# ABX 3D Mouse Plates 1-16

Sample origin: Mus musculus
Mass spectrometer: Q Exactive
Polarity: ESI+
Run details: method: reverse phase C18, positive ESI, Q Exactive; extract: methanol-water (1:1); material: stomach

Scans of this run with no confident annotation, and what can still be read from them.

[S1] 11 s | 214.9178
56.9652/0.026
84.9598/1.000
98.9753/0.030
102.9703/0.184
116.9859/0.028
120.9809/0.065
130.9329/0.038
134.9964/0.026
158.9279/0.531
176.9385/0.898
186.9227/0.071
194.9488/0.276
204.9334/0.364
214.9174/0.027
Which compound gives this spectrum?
Reads as inorganic or metal-containing ion.

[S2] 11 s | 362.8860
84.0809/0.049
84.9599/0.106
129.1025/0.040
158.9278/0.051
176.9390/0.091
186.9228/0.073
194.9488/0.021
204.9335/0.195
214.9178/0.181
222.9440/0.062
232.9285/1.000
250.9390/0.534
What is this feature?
Reads as inorganic or metal-containing ion.

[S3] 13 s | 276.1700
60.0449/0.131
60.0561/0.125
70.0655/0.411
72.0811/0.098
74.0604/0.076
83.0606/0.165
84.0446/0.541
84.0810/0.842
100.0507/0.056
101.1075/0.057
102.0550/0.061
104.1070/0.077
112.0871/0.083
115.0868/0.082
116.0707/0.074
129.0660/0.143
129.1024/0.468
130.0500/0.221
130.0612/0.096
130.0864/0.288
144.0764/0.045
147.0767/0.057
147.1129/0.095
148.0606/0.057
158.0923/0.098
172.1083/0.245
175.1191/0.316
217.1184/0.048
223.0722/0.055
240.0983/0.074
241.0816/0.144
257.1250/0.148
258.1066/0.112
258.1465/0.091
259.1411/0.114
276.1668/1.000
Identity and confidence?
Formula candidates: C15H22N3O2+, score 0.81. Top candidate: [M+H]+ of C15H21N3O2. Under C15H22N3O2+: fragment formulas: 172.1083 C7H14N3O2+, 158.0923 C6H12N3O2+, 147.1129 C6H15N2O2+, 144.0764 C5H10N3O2+, 130.0864 C6H12NO2+, 130.0612 C4H8N3O2+, 129.1024 C6H13N2O+, 129.0660 C5H9N2O2+, 116.0707 C5H10NO2+, 115.0868 C5H11N2O+, 112.0871 C5H10N3+, 104.1070 C5H14NO+, 102.0550 C4H8NO2+, 101.1075 C5H13N2+, 100.0507 C3H6N3O+, 84.0810 C5H10N+, 84.0446 C4H6NO+, 83.0606 C4H7N2+, 74.0604 C3H8NO+, 72.0811 C4H10N+, 70.0655 C4H8N+, 60.0449 C2H6NO+. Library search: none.

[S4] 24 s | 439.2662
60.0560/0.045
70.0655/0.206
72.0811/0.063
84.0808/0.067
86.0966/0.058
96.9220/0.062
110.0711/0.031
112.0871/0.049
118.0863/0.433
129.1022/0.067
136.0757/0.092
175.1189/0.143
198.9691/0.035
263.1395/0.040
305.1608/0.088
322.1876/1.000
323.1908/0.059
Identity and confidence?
Tentative composition C20H35N6O5+. Another ion of the same compound would help confirm this.
Peaks:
  322.1876 C15H24N5O3+
  305.1608 C15H21N4O3+
  175.1189 C6H15N4O2+
  136.0757 C8H10NO+
  129.1022 C6H13N2O+
  118.0863 C5H12NO2+
  112.0871 C5H10N3+
  86.0966 C5H12N+
  84.0808 C5H10N+
  72.0811 C4H10N+
  70.0655 C4H8N+

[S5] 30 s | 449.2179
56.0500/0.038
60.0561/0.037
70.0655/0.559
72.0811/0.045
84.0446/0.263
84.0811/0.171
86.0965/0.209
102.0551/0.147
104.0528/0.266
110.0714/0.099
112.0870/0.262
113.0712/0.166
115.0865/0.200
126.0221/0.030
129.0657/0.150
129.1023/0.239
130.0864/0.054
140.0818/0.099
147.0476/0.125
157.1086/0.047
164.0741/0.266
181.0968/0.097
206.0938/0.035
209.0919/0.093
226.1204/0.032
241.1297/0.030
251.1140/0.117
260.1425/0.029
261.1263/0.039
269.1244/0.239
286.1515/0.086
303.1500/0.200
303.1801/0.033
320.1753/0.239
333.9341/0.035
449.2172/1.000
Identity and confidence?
Mass differences fit C5H7NO3 to 320.1753. By mass alone: 157.1086 C6H13N4O+, 140.0818 C6H10N3O+, 130.0864 C6H12NO2+, 129.1023 C6H13N2O+, 129.0657 C5H9N2O2+, 115.0865 C5H11N2O+, 113.0712 C5H9N2O+, 112.0870 C5H10N3+, 110.0714 C5H8N3+, 102.0551 C4H8NO2+, 86.0965 C5H12N+, 84.0811 C5H10N+, 84.0446 C4H6NO+, 72.0811 C4H10N+, 70.0655 C4H8N+, 56.0500 C3H6N+. Formula: undetermined. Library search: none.

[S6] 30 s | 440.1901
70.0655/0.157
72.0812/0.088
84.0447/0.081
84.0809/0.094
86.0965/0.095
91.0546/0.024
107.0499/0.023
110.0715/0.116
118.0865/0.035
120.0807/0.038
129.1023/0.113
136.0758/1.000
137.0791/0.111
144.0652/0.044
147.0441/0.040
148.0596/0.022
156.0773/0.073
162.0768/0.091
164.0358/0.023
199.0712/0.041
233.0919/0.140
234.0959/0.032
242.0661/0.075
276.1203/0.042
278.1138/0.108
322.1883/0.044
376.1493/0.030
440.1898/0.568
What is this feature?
Likely formula C17H31N5O6 ([M+K]+, ion C17H31KN5O6+). Another ion of the same compound would help confirm this.
Peaks:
  440.1898 C17H31KN5O6+ (precursor)
  233.0919 C12H13N2O3+
  199.0712 C8H11N2O4+
  156.0773 C6H10N3O2+
  136.0758 C8H10NO+
  129.1023 C6H13N2O+
  110.0715 C5H8N3+
  86.0965 C5H12N+
  84.0809 C5H10N+
  84.0447 C4H6NO+
  72.0812 C4H10N+
  70.0655 C4H8N+

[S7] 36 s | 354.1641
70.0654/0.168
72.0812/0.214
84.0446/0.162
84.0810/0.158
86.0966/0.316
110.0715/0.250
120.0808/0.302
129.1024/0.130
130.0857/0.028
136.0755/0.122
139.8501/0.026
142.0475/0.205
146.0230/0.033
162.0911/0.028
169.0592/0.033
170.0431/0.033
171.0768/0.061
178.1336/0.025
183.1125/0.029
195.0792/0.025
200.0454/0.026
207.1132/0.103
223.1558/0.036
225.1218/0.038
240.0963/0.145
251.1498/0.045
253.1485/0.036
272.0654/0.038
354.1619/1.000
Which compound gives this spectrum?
Mass differences fit C5H7NO3 to 225.1218. By mass alone: 171.0768 C7H11N2O3+, 129.1024 C6H13N2O+, 120.0808 C8H10N+, 110.0715 C5H8N3+, 86.0966 C5H12N+, 84.0810 C5H10N+, 84.0446 C4H6NO+, 72.0812 C4H10N+, 70.0654 C4H8N+. Formula: undetermined. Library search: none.

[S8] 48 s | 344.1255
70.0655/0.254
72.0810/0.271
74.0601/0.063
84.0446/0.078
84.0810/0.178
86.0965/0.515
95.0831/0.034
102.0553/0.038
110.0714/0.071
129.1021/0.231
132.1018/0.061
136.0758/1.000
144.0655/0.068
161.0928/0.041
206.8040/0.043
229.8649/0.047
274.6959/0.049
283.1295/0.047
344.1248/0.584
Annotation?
By mass alone: 144.0655 C6H10NO3+, 136.0758 C8H10NO+, 110.0714 C5H8N3+, 86.0965 C5H12N+, 84.0810 C5H10N+, 84.0446 C4H6NO+, 74.0601 C3H8NO+, 72.0810 C4H10N+, 70.0655 C4H8N+. Formula candidates: C17H18N3O5+, score 0.14. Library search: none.

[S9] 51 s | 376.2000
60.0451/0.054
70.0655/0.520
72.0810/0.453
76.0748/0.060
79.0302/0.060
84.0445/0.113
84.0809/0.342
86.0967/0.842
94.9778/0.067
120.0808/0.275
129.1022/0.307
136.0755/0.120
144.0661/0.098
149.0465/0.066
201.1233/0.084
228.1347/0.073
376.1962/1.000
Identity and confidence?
By mass alone: 144.0661 C6H10NO3+, 120.0808 C8H10N+, 86.0967 C5H12N+, 84.0809 C5H10N+, 84.0445 C4H6NO+, 72.0810 C4H10N+, 70.0655 C4H8N+, 60.0451 C2H6NO+. Formula: undetermined. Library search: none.

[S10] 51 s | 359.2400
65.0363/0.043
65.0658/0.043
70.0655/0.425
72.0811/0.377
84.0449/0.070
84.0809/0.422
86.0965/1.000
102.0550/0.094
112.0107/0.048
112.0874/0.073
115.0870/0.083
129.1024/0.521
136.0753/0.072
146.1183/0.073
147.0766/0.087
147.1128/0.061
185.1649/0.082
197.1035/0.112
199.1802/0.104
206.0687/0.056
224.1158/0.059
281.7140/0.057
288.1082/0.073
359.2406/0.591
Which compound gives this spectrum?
Tentative composition C15H31N6O4+. The call may need more than this one scan.
Peaks:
  359.2406 C15H31N6O4+ (precursor)
  199.1802 C11H23N2O+
  197.1035 C8H13N4O2+
  185.1649 C10H21N2O+
  147.1128 C6H15N2O2+
  147.0766 C5H11N2O3+
  146.1183 C7H16NO2+
  136.0753 C8H10NO+
  129.1024 C6H13N2O+
  115.0870 C5H11N2O+
  112.0874 C5H10N3+
  102.0550 C4H8NO2+
  86.0965 C5H12N+
  84.0809 C5H10N+
  84.0449 C4H6NO+
  72.0811 C4H10N+
  70.0655 C4H8N+

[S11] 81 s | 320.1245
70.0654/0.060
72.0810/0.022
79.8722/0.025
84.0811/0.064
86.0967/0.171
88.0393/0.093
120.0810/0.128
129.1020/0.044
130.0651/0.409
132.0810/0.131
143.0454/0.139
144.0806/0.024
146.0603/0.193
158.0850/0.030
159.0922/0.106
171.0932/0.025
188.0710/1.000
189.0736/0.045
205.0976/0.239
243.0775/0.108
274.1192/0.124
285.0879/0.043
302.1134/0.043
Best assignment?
[M+H]+ of C15H17N3O5; probably aspartyltryptophan, NC(CC(=O)O)C(=O)NC(Cc1c[nH]c2ccccc12)C(=O)O or a near isomer. Likely class: Carboxylic acids and derivatives.
Peaks:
  302.1134 C15H16N3O4+
  285.0879 C15H13N2O4+
  274.1192 C14H16N3O3+
  243.0775 C13H11N2O3+
  205.0976 C11H13N2O2+
  188.0710 C11H10NO2+
  159.0922 C10H11N2+
  146.0603 C9H8NO+
  143.0454 C5H7N2O3+
  132.0810 C9H10N+
  130.0651 C9H8N+
  129.1020 C6H13N2O+
  120.0810 C8H10N+
  88.0393 C3H6NO2+
  86.0967 C5H12N+
  84.0811 C5H10N+
  70.0654 C4H8N+
Chance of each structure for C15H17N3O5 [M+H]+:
  aspartyltryptophan, NC(CC(=O)O)C(=O)NC(Cc1c[nH]c2ccccc12)C(=O)O (0.72)
  NC(CC(=O)NC(Cc1c[nH]c2ccccc12)C(=O)O)C(=O)O (0.03)
  other (0.25)

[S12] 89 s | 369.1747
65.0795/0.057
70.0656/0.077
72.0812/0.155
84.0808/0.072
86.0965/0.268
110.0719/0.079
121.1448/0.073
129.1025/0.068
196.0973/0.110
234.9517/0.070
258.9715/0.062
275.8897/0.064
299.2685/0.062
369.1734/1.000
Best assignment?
By mass alone: 129.1025 C6H13N2O+, 86.0965 C5H12N+, 84.0808 C5H10N+, 72.0812 C4H10N+, 70.0656 C4H8N+. Formula: undetermined. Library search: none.

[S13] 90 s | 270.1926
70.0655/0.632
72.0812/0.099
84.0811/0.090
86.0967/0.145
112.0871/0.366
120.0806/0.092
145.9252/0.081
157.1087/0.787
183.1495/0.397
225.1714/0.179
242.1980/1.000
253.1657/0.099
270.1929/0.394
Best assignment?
[M+H-H2O]+ of C12H25N5O3; a weak lead is CCC(C)C(NC(=O)C(N)CCCN=C(N)N)C(=O)O or something close to it. Likely class: Carboxylic acids and derivatives.
Peaks:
  270.1929 C12H24N5O2+ (precursor)
  253.1657 C12H21N4O2+
  242.1980 C11H24N5O+
  225.1714 C11H21N4O+
  183.1495 C10H19N2O+
  157.1087 C6H13N4O+
  120.0806 C8H10N+
  112.0871 C5H10N3+
  86.0967 C5H12N+
  84.0811 C5H10N+
  72.0812 C4H10N+
  70.0655 C4H8N+

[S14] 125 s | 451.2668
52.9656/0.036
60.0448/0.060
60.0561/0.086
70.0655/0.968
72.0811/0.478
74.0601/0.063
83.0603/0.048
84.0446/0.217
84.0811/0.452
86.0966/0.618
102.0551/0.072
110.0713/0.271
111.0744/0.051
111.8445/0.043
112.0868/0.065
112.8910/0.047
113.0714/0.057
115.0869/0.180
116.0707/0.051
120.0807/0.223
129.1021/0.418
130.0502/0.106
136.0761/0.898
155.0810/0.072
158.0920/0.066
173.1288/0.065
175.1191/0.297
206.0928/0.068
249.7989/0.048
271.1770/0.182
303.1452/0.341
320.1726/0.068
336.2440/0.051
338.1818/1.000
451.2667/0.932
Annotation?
[M+H]+ of C21H34N6O5; a weak lead is tyrosylisoleucylarginine, CCC(C)C(NC(=O)C(N)Cc1ccc(O)cc1)C(=O)NC(CCCN=C(N)N)C(=O)O or something close to it.
Peaks:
  451.2667 C21H35N6O5+ (precursor)
  338.1818 C15H24N5O4+
  320.1726 C15H22N5O3+
  303.1452 C15H19N4O3+
  271.1770 C12H23N4O3+
  206.0928 C10H12N3O2+
  175.1191 C6H15N4O2+
  173.1288 C8H17N2O2+
  158.0920 C6H12N3O2+
  155.0810 C7H11N2O2+
  136.0761 C8H10NO+
  130.0502 C5H8NO3+
  129.1021 C6H13N2O+
  120.0807 C8H10N+
  116.0707 C5H10NO2+
  115.0869 C5H11N2O+
  113.0714 C5H9N2O+
  112.0868 C5H10N3+
  110.0713 C5H8N3+
  102.0551 C4H8NO2+
  86.0966 C5H12N+
  84.0811 C5H10N+
  84.0446 C4H6NO+
  83.0603 C4H7N2+
  74.0601 C3H8NO+
  72.0811 C4H10N+
  70.0655 C4H8N+
  60.0448 C2H6NO+

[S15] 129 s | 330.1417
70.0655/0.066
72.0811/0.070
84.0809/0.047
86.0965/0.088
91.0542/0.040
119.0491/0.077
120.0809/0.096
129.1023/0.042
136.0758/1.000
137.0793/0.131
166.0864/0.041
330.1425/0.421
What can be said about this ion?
By mass alone: 136.0758 C8H10NO+, 120.0809 C8H10N+, 86.0965 C5H12N+, 72.0811 C4H10N+, 70.0655 C4H8N+. Formula: undetermined. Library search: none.
